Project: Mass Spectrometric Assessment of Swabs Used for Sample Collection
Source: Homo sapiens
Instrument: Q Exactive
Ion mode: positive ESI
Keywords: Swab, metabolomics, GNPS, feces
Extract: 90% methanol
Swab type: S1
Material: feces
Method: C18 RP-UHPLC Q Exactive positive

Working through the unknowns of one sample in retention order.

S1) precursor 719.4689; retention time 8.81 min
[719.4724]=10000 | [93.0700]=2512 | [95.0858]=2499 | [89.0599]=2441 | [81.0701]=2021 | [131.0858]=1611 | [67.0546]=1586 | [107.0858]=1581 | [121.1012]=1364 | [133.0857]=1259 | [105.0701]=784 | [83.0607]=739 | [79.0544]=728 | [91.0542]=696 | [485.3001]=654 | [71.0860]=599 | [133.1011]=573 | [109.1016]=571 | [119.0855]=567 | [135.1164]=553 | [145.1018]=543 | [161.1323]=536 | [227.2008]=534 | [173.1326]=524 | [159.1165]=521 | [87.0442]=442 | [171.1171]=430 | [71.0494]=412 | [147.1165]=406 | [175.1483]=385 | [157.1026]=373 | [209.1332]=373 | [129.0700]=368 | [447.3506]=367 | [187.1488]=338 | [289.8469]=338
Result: Low-mass fragments fit 173.1326 C13H17+, 171.1171 C13H15+, 161.1323 C12H17+, 159.1165 C12H15+, 147.1165 C11H15+, 145.1018 C11H13+, 135.1164 C10H15+, 131.0858 C10H11+, 129.0700 C10H9+, 121.1012 C9H13+, 119.0855 C9H11+, 109.1016 C8H13+, 107.0858 C8H11+, 105.0701 C8H9+, 95.0858 C7H11+, 93.0700 C7H9+, 91.0542 C7H7+, 89.0599 C4H9O2+, 87.0442 C4H7O2+, 83.0607 C4H7N2+, 81.0701 C6H9+, 79.0544 C6H7+, 71.0860 C5H11+, 71.0494 C4H7O+, 67.0546 C5H7+. Possible markers: 91.0542 (benzyl or tropylium), 89.0599 (polyethylene glycol unit). Candidate ion formulas, none certain: C36H67N2O12+ (100% of fragment height). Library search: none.

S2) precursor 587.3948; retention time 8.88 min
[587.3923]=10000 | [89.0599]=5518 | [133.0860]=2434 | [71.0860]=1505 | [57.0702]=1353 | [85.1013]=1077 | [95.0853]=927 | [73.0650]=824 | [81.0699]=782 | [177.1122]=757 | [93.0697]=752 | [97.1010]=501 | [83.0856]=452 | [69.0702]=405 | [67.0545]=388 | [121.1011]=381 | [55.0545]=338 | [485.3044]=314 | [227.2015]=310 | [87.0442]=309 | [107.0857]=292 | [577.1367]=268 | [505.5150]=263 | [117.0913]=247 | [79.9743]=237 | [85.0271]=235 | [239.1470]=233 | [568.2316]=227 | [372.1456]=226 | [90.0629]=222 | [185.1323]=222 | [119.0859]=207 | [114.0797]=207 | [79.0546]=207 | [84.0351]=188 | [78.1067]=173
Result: Candidate ion formulas, none certain: C35H55O7+ (100% of fragment height). Under C35H55O7+: assigned ions: 485.3044 C33H41O3+, 227.2015 C14H27O2+, 185.1323 C14H17+, 121.1011 C9H13+, 117.0913 C6H13O2+, 107.0857 C8H11+, 97.1010 C7H13+, 95.0853 C7H11+, 93.0697 C7H9+, 87.0442 C4H7O2+, 85.1013 C6H13+, 83.0856 C6H11+, 81.0699 C6H9+, 73.0650 C4H9O+, 71.0860 C5H11+, 69.0702 C5H9+, 67.0545 C5H7+, 57.0702 C4H9+, 55.0545 C4H7+. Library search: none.

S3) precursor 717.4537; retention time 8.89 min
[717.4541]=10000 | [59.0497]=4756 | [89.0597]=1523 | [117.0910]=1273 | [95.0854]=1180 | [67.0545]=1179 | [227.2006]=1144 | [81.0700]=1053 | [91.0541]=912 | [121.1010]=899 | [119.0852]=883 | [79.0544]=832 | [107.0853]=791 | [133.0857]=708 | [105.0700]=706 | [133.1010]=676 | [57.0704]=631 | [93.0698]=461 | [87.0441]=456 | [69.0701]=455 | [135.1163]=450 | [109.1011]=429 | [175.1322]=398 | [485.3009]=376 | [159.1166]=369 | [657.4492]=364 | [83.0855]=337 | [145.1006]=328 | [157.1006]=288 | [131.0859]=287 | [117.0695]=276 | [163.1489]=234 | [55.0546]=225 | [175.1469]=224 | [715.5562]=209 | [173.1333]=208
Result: Low-mass fragments fit 159.1166 C12H15+, 135.1163 C10H15+, 131.0859 C10H11+, 121.1010 C9H13+, 119.0852 C9H11+, 117.0910 C6H13O2+, 117.0695 C9H9+, 109.1011 C8H13+, 107.0853 C8H11+, 105.0700 C8H9+, 95.0854 C7H11+, 93.0698 C7H9+, 91.0541 C7H7+, 89.0597 C4H9O2+, 87.0441 C4H7O2+, 83.0855 C6H11+, 81.0700 C6H9+, 79.0544 C6H7+, 69.0701 C5H9+, 67.0545 C5H7+, 59.0497 C3H7O+, 57.0704 C4H9+. Possible markers: 91.0541 (benzyl or tropylium), 89.0597 (polyethylene glycol unit). Candidate ion formulas, none certain: C34H70O13P+ (100% of fragment height); C39H66NaO10+ (100% of fragment height). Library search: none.

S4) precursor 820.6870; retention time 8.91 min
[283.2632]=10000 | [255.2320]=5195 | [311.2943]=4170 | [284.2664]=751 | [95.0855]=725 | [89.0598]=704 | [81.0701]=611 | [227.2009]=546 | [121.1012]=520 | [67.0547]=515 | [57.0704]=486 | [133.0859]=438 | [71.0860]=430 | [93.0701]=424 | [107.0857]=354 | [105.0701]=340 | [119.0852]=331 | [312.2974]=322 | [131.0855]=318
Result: Low-mass fragments fit 121.1012 C9H13+, 95.0855 C7H11+, 89.0598 C4H9O2+, 81.0701 C6H9+, 67.0547 C5H7+. No confident formula. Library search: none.

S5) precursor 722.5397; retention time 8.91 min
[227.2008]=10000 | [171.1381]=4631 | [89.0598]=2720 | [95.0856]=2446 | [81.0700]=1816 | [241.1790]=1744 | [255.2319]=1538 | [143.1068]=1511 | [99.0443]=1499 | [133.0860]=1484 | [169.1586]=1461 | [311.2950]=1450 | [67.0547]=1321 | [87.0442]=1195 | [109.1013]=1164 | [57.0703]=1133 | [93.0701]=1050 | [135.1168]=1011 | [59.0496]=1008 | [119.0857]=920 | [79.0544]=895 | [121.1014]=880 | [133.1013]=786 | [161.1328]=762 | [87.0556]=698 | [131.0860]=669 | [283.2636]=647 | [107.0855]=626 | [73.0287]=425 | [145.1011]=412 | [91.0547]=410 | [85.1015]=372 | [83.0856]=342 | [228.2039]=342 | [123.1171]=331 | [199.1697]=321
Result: Low-mass fragments fit 171.1381 C10H19O2+, 161.1328 C12H17+, 143.1068 C8H15O2+, 135.1168 C10H15+, 131.0860 C10H11+, 121.1014 C9H13+, 119.0857 C9H11+, 109.1013 C8H13+, 107.0855 C8H11+, 99.0443 C5H7O2+, 95.0856 C7H11+, 93.0701 C7H9+, 89.0598 C4H9O2+, 87.0556 C3H7N2O+, 87.0442 C4H7O2+, 81.0700 C6H9+, 79.0544 C6H7+, 67.0547 C5H7+, 59.0496 C3H7O+, 57.0703 C4H9+. Possible markers: 89.0598 (polyethylene glycol unit). Candidate ion formulas, none certain: C38H76NO11+ (95% of fragment height). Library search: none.

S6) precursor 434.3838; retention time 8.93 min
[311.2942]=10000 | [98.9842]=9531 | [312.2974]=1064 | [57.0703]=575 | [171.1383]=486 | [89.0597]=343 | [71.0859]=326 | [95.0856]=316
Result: Composition C24H52NO5+; not identified further. Much of the strong signal is not assigned to this ion.

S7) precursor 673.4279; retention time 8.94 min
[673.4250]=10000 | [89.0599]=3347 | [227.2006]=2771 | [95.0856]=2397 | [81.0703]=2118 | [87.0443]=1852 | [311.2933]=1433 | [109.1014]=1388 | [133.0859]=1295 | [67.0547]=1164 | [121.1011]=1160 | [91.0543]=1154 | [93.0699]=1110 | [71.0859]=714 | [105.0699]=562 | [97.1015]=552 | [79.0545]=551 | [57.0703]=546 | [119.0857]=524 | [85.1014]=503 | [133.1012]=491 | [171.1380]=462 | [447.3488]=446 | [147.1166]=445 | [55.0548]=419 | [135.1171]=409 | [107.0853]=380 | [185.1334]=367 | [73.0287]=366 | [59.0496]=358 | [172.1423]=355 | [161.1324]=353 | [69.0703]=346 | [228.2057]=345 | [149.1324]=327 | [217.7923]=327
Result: Low-mass fragments fit 171.1380 C10H19O2+, 161.1324 C12H17+, 149.1324 C11H17+, 147.1166 C11H15+, 135.1171 C10H15+, 121.1011 C9H13+, 119.0857 C9H11+, 109.1014 C8H13+, 107.0853 C8H11+, 105.0699 C8H9+, 97.1015 C7H13+, 95.0856 C7H11+, 93.0699 C7H9+, 91.0543 C7H7+, 89.0599 C4H9O2+, 87.0443 C4H7O2+, 85.1014 C6H13+, 81.0703 C6H9+, 79.0545 C6H7+, 73.0287 C3H5O2+, 71.0859 C5H11+, 69.0703 C5H9+, 67.0547 C5H7+, 59.0496 C3H7O+, 57.0703 C4H9+, 55.0548 C4H7+. Possible markers: 91.0543 (benzyl or tropylium), 89.0599 (polyethylene glycol unit). Candidate ion formulas, none certain: C37H62NaO9+ (94% of fragment height); C39H61O9+ (94% of fragment height). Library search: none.

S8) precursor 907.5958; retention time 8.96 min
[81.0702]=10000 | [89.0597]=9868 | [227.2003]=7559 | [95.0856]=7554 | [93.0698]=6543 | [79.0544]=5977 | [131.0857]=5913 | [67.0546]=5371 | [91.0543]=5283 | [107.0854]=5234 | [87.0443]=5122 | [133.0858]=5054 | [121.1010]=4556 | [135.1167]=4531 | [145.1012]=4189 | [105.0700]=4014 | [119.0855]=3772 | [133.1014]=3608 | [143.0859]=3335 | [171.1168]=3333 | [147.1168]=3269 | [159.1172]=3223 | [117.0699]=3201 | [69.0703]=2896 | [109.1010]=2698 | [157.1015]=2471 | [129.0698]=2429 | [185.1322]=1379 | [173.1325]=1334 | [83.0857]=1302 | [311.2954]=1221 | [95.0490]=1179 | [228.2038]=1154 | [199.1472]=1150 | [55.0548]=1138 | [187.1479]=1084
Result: Low-mass fragments fit 173.1325 C13H17+, 171.1168 C13H15+, 159.1172 C12H15+, 157.1015 C12H13+, 147.1168 C11H15+, 145.1012 C11H13+, 143.0859 C11H11+, 135.1167 C10H15+, 131.0857 C10H11+, 129.0698 C10H9+, 121.1010 C9H13+, 119.0855 C9H11+, 117.0699 C9H9+, 109.1010 C8H13+, 107.0854 C8H11+, 105.0700 C8H9+, 95.0856 C7H11+, 95.0490 C6H7O+, 93.0698 C7H9+, 91.0543 C7H7+, 89.0597 C4H9O2+, 87.0443 C4H7O2+, 83.0857 C6H11+, 81.0702 C6H9+, 79.0544 C6H7+, 69.0703 C5H9+, 67.0546 C5H7+, 55.0548 C4H7+. Possible markers: 91.0543 (benzyl or tropylium), 89.0597 (polyethylene glycol unit). No confident formula. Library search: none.

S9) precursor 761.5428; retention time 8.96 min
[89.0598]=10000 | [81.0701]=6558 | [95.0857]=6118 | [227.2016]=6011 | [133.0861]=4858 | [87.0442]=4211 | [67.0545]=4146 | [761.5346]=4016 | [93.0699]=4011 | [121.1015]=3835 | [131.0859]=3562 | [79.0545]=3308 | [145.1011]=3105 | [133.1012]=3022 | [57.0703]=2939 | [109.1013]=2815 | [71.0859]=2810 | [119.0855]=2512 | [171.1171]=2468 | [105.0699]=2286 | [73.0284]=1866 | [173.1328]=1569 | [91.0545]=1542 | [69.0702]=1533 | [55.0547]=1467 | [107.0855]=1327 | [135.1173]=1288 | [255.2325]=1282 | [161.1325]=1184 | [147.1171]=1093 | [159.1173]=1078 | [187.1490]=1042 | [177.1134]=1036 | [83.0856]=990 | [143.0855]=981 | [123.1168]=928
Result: Low-mass fragments fit 173.1328 C13H17+, 171.1171 C13H15+, 161.1325 C12H17+, 159.1173 C12H15+, 147.1171 C11H15+, 145.1011 C11H13+, 143.0855 C11H11+, 135.1173 C10H15+, 131.0859 C10H11+, 123.1168 C9H15+, 121.1015 C9H13+, 119.0855 C9H11+, 109.1013 C8H13+, 107.0855 C8H11+, 105.0699 C8H9+, 95.0857 C7H11+, 93.0699 C7H9+, 91.0545 C7H7+, 89.0598 C4H9O2+, 87.0442 C4H7O2+, 83.0856 C6H11+, 81.0701 C6H9+, 79.0545 C6H7+, 73.0284 C3H5O2+, 71.0859 C5H11+, 69.0702 C5H9+, 67.0545 C5H7+, 57.0703 C4H9+, 55.0547 C4H7+. Possible markers: 91.0545 (benzyl or tropylium), 89.0598 (polyethylene glycol unit). No confident formula. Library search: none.

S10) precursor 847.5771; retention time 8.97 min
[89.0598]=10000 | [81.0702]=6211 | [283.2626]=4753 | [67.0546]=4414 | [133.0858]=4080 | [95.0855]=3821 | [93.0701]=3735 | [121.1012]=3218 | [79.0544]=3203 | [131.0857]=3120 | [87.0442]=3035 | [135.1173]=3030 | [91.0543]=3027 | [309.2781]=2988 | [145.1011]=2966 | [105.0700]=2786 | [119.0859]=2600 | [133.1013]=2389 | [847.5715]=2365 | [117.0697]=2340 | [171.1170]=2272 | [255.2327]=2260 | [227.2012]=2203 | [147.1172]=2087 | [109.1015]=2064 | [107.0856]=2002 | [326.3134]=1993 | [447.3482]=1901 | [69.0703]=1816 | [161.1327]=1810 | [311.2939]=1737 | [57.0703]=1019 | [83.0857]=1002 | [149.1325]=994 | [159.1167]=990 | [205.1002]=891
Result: Low-mass fragments fit 171.1170 C13H15+, 161.1327 C12H17+, 159.1167 C12H15+, 149.1325 C11H17+, 147.1172 C11H15+, 145.1011 C11H13+, 135.1173 C10H15+, 131.0857 C10H11+, 121.1012 C9H13+, 119.0859 C9H11+, 117.0697 C9H9+, 109.1015 C8H13+, 107.0856 C8H11+, 105.0700 C8H9+, 95.0855 C7H11+, 93.0701 C7H9+, 91.0543 C7H7+, 89.0598 C4H9O2+, 87.0442 C4H7O2+, 83.0857 C6H11+, 81.0702 C6H9+, 79.0544 C6H7+, 69.0703 C5H9+, 67.0546 C5H7+, 57.0703 C4H9+. Possible markers: 91.0543 (benzyl or tropylium), 89.0598 (polyethylene glycol unit). No confident formula. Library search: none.

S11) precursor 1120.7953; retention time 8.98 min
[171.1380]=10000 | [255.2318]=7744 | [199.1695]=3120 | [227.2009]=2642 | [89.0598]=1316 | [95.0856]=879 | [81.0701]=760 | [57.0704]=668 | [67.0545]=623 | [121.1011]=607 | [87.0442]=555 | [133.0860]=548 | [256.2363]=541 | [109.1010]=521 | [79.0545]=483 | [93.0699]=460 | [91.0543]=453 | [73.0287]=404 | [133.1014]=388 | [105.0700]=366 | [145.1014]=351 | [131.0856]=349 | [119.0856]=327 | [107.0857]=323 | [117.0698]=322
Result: Low-mass fragments fit 171.1380 C10H19O2+, 121.1011 C9H13+, 109.1010 C8H13+, 95.0856 C7H11+, 89.0598 C4H9O2+, 87.0442 C4H7O2+, 81.0701 C6H9+, 67.0545 C5H7+, 57.0704 C4H9+. No confident formula. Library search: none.

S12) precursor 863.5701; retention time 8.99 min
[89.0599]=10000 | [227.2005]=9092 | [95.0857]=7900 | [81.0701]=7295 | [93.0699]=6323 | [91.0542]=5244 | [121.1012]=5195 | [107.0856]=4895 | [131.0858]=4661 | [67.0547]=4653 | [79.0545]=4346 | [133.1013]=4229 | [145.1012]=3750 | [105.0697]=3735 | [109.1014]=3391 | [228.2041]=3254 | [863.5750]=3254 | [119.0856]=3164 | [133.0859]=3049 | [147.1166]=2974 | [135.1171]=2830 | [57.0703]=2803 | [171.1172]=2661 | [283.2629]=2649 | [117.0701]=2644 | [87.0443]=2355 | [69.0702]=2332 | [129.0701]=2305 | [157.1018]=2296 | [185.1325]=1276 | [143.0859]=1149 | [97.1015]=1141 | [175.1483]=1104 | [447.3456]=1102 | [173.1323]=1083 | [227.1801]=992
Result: Low-mass fragments fit 173.1323 C13H17+, 171.1172 C13H15+, 157.1018 C12H13+, 147.1166 C11H15+, 145.1012 C11H13+, 143.0859 C11H11+, 135.1171 C10H15+, 131.0858 C10H11+, 129.0701 C10H9+, 121.1012 C9H13+, 119.0856 C9H11+, 117.0701 C9H9+, 109.1014 C8H13+, 107.0856 C8H11+, 105.0697 C8H9+, 97.1015 C7H13+, 95.0857 C7H11+, 93.0699 C7H9+, 91.0542 C7H7+, 89.0599 C4H9O2+, 87.0443 C4H7O2+, 81.0701 C6H9+, 79.0545 C6H7+, 69.0702 C5H9+, 67.0547 C5H7+, 57.0703 C4H9+. Possible markers: 91.0542 (benzyl or tropylium), 89.0599 (polyethylene glycol unit). No confident formula. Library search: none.

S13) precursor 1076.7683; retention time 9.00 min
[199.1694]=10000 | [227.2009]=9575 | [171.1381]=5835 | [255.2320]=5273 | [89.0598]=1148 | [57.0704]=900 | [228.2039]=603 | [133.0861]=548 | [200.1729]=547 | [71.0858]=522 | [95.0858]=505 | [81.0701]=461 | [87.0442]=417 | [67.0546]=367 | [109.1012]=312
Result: Low-mass fragments fit 171.1381 C10H19O2+, 95.0858 C7H11+, 89.0598 C4H9O2+, 71.0858 C5H11+, 57.0704 C4H9+. No confident formula. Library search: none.

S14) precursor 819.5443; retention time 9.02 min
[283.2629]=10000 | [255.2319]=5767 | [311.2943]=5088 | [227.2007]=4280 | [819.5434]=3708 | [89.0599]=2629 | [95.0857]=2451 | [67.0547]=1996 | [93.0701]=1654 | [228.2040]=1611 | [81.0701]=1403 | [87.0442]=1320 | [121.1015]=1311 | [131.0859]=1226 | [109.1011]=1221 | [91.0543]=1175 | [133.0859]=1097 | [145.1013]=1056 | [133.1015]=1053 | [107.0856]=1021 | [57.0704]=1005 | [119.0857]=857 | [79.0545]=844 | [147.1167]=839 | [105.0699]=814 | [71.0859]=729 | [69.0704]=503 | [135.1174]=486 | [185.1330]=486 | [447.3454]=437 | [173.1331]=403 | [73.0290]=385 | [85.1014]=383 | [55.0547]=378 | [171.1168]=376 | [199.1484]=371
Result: Low-mass fragments fit 147.1167 C11H15+, 145.1013 C11H13+, 131.0859 C10H11+, 121.1015 C9H13+, 119.0857 C9H11+, 109.1011 C8H13+, 107.0856 C8H11+, 105.0699 C8H9+, 95.0857 C7H11+, 93.0701 C7H9+, 91.0543 C7H7+, 89.0599 C4H9O2+, 87.0442 C4H7O2+, 81.0701 C6H9+, 79.0545 C6H7+, 71.0859 C5H11+, 69.0704 C5H9+, 67.0547 C5H7+, 57.0704 C4H9+. Possible markers: 89.0599 (polyethylene glycol unit). No confident formula. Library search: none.

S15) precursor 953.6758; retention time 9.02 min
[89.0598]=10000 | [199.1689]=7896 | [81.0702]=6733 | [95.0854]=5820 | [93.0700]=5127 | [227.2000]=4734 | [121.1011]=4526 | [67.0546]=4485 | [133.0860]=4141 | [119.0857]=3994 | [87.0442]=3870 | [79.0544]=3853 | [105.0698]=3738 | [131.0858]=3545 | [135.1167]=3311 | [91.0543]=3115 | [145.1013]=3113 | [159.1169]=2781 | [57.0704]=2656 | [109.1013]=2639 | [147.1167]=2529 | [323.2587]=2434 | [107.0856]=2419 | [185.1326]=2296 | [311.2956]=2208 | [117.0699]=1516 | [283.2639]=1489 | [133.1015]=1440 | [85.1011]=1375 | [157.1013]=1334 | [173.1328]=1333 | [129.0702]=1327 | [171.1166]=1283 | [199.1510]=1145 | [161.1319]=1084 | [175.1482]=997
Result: Ion C48H98NaO16+, likely [M+Na]+ of C48H98O16; structure open. This ion alone may not settle the call.
Annotated peaks: 57.0704 = C4H9+ | 67.0546 = C5H7+ | 79.0544 = C6H7+ | 81.0702 = C6H9+ | 85.1011 = C6H13+ | 87.0442 = C4H7O2+ | 89.0598 = C4H9O2+ | 91.0543 = C7H7+ | 93.0700 = C7H9+ | 95.0854 = C7H11+ | 105.0698 = C8H9+ | 107.0856 = C8H11+ | 109.1013 = C8H13+ | 117.0699 = C9H9+ | 119.0857 = C9H11+ | 121.1011 = C9H13+ | 129.0702 = C10H9+ | 131.0858 = C10H11+ | 135.1167 = C10H15+ | 145.1013 = C11H13+ | 147.1167 = C11H15+ | 157.1013 = C12H13+ | 159.1169 = C12H15+ | 161.1319 = C12H17+ | 171.1166 = C13H15+ | 173.1328 = C13H17+ | 175.1482 = C13H19+ | 185.1326 = C14H17+ | 199.1689 = C12H23O2+ | 227.2000 = C14H27O2+ | 283.2639 = C18H35O2+ | 311.2956 = C20H39O2+ | 323.2587 = C20H35O3+

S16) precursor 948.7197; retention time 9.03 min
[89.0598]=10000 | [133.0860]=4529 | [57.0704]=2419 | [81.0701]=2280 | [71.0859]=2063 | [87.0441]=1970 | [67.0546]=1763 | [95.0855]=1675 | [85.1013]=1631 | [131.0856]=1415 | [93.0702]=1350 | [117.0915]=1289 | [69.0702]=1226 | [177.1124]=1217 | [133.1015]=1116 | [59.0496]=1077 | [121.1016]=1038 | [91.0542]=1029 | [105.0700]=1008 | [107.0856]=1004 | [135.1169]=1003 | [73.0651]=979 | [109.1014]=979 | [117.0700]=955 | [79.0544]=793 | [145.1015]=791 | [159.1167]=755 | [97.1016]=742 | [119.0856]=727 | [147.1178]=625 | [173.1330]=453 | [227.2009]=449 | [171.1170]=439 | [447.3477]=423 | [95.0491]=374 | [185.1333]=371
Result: Ion C48H102NO16+, likely [M+NH4]+ of C48H98O16; structure open. This scan alone may not settle the call.
Structure candidates for C48H98O16 [M+NH4]+, most likely first: CCCCCCCCCCCCCCCCCCOCCOCCOCCOCCOCCOCCOCCOCCOCCOCCOCCOCCOCCOCCOCCO (0.35) | something else (0.65)
Annotated peaks: 57.0704 = C4H9+ | 59.0496 = C3H7O+ | 67.0546 = C5H7+ | 69.0702 = C5H9+ | 71.0859 = C5H11+ | 73.0651 = C4H9O+ | 79.0544 = C6H7+ | 81.0701 = C6H9+ | 85.1013 = C6H13+ | 87.0441 = C4H7O2+ | 89.0598 = C4H9O2+ | 91.0542 = C7H7+ | 93.0702 = C7H9+ | 95.0855 = C7H11+ | 97.1016 = C7H13+ | 105.0700 = C8H9+ | 107.0856 = C8H11+ | 109.1014 = C8H13+ | 117.0700 = C9H9+ | 117.0915 = C6H13O2+ | 119.0856 = C9H11+ | 121.1016 = C9H13+ | 131.0856 = C10H11+ | 135.1169 = C10H15+ | 145.1015 = C11H13+ | 147.1178 = C11H15+ | 159.1167 = C12H15+ | 171.1170 = C13H15+ | 173.1330 = C13H17+ | 177.1124 = C8H17O4+ | 227.2009 = C14H27O2+ | 447.3477 = C28H47O4+
